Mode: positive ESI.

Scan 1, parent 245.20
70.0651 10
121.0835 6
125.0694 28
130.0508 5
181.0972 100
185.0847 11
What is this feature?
Reads as inorganic or metal-containing ion. A better scan would help confirm this. Estimated probability 0.78. Observed at 3.1 min.

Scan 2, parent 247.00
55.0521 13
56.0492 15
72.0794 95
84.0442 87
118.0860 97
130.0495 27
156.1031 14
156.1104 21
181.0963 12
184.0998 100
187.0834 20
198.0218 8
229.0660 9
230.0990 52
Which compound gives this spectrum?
Reads as inorganic or metal-containing ion. A better scan would help confirm this. Estimated probability 0.78. Observed at 3.1 min.

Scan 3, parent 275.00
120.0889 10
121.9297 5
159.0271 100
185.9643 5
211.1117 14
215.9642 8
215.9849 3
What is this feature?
Reads as inorganic or metal-containing ion. A better scan would help confirm this. Estimated probability 0.78. Observed at 3.1 min.

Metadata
Organism: Mus musculus
Acquired on: ABI Sciex 5600 TripleTOF
This injection: treatment: none (chow diet); genotype: Ahr knockout (Ahr-/-); material: serum
Data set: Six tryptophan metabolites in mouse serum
